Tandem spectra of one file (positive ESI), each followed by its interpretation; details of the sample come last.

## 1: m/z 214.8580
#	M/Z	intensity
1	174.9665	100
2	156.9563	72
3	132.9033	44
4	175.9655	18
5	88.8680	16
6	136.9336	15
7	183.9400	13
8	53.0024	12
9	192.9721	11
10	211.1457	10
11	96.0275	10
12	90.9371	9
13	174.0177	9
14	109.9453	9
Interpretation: Likely inorganic or metal-containing ion. tR 23 s.

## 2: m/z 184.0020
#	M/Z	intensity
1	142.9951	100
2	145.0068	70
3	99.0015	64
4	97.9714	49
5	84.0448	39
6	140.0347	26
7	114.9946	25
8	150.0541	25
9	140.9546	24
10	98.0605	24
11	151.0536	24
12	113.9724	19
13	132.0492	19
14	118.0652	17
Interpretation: No confident match or formula. tR 34 s.

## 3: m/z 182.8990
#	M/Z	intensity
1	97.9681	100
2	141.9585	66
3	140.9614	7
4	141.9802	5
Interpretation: Likely inorganic or metal-containing ion. tR 25 s.

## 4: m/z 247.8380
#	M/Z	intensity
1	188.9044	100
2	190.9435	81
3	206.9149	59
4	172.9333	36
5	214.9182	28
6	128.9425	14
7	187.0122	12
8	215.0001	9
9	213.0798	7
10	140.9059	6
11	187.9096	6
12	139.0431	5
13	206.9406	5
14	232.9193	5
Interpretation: Likely inorganic or metal-containing ion. tR 24 s.

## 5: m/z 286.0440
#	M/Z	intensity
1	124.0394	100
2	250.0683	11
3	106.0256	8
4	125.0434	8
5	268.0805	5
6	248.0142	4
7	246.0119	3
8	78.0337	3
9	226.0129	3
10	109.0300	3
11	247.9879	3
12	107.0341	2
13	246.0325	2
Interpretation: Mass differences fit HCl to 250.0683. Low-mass fragments fit 124.0394 C6H6NO2+. tR 62 s.

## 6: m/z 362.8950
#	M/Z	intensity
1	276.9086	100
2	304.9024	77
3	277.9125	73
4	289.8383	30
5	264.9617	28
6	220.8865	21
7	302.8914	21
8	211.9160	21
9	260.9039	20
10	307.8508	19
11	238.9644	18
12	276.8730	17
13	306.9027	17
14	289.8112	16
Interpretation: Likely inorganic or metal-containing ion. tR 29 s.

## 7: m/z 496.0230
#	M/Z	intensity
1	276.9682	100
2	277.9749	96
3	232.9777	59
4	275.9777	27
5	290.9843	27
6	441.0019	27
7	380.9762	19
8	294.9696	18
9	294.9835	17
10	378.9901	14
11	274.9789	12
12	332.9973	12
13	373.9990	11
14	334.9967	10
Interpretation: Likely inorganic or metal-containing ion. A better scan would help confirm this. tR 60 s.

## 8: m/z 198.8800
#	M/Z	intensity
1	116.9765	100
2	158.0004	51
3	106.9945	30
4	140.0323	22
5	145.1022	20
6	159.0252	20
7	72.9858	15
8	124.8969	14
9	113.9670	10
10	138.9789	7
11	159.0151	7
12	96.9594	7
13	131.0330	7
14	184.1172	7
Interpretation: No confident match or formula. tR 24 s.

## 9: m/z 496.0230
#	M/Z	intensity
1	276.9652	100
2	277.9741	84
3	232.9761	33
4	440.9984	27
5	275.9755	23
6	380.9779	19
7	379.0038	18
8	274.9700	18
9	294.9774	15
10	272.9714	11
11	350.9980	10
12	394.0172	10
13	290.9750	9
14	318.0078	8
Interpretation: Likely inorganic or metal-containing ion. A better scan would help confirm this. tR 62 s.

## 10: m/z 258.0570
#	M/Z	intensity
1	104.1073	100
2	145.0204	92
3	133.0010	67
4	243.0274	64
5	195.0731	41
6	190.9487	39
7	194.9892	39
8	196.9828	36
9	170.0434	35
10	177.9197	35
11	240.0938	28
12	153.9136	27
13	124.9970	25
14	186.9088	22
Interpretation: No confident match or formula. tR 32 s.

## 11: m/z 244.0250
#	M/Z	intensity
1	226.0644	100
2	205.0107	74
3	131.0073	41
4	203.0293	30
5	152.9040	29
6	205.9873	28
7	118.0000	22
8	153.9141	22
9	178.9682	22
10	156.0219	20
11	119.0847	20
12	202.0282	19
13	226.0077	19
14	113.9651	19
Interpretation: No annotation. tR 33 s.

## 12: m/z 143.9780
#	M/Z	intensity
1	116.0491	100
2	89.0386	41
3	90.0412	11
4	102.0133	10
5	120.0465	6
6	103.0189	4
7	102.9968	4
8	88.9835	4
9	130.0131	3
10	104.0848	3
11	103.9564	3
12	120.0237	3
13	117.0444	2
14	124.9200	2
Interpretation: No confident match or formula. tR 53 s.

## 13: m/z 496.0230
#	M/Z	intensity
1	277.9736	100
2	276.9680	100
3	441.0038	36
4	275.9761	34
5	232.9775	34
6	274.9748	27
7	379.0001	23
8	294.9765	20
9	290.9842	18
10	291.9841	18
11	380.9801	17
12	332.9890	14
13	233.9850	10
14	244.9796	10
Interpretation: Likely inorganic or metal-containing ion. tR 59 s.

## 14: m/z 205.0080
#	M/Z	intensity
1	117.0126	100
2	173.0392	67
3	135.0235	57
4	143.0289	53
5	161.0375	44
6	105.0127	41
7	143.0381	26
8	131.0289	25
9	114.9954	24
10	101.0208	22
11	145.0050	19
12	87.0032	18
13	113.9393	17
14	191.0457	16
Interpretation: No annotation. tR 33 s.

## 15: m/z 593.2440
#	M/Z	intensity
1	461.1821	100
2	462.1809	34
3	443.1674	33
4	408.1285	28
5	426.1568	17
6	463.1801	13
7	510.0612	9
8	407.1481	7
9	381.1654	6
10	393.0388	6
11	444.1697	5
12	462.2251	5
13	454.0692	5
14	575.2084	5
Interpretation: Candidate ion formulas, none certain: C29H36F3N4O4S+ 0.10. tR 54 s.

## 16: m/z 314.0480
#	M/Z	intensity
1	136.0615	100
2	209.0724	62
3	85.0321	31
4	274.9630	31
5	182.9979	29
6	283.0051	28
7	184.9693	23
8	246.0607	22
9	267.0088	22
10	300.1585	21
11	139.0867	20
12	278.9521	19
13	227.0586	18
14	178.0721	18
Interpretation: Mass differences fit CH5N to 283.0051. tR 41 s.

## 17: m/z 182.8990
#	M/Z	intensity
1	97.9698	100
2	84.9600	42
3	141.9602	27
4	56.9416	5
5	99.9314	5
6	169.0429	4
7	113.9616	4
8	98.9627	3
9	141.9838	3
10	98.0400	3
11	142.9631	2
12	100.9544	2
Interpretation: Likely inorganic or metal-containing ion. tR 23 s.

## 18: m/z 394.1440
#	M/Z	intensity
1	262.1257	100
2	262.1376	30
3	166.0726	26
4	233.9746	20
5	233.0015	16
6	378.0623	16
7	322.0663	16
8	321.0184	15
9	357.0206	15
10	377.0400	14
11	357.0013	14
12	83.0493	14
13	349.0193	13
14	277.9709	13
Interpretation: Low-mass fragments fit 166.0726 C6H8N5O+, 83.0493 C5H7O+. tR 53 s.

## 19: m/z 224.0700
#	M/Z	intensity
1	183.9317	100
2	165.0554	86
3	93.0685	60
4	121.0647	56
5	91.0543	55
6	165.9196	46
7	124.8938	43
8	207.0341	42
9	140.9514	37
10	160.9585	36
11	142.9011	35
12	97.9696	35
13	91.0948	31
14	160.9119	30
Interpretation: Likely inorganic or metal-containing ion. A better scan would help confirm this. tR 12 s.

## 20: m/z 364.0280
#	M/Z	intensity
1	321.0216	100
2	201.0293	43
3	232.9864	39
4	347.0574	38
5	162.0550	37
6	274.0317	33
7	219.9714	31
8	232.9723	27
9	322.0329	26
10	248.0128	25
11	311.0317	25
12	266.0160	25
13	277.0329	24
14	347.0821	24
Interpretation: Mass differences fit HNCO to 321.0216. Candidate ion formulas, none certain: C11H14N3O7S2+ 0.41. tR 55 s.

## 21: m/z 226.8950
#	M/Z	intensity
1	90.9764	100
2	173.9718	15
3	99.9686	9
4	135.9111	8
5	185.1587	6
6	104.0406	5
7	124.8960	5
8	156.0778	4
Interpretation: Likely inorganic or metal-containing ion. tR 27 s.

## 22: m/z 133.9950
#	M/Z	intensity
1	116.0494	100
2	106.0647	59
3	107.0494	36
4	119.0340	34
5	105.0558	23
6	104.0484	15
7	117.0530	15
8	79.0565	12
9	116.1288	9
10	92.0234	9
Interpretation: Not annotated. tR 63 s.

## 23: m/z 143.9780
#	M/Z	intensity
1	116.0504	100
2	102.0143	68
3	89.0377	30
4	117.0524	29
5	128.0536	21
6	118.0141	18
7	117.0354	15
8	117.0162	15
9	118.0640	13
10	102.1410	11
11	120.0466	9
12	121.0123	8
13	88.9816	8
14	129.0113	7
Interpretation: No annotation. tR 52 s.

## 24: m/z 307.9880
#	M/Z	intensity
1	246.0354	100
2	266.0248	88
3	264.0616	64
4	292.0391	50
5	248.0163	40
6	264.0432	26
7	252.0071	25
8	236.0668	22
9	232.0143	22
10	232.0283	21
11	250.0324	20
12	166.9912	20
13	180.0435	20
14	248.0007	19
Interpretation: Unassigned. tR 59 s.

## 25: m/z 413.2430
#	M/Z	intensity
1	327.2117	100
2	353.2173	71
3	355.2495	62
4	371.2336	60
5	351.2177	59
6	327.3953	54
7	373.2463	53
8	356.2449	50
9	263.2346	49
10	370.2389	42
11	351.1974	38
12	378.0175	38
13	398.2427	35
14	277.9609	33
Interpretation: Mass differences fit C2H2O to 371.2336. tR 13 s.

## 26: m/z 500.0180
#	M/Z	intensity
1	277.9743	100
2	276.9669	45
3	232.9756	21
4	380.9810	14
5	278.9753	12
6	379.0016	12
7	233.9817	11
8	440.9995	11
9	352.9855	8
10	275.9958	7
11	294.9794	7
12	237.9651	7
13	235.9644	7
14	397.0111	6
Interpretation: Likely inorganic or metal-containing ion. tR 56 s.

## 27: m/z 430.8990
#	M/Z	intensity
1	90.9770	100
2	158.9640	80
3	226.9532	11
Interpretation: Likely inorganic or metal-containing ion. tR 27 s.

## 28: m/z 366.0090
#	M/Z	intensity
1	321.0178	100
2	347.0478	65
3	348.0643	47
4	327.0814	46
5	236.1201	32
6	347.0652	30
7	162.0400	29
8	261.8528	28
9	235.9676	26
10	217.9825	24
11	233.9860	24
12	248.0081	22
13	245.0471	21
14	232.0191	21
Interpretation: Unknown. tR 60 s.

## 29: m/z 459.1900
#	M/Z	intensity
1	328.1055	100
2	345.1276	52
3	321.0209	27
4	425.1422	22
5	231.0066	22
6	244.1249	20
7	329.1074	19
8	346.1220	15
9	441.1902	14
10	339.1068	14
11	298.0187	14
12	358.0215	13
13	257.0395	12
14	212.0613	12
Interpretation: No confident match or formula. tR 54 s.

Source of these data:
Sample origin: Lecanicillium psalliotae
Instrument: Xevo TQ MS
Strain: H35
Medium: brown rice
Project: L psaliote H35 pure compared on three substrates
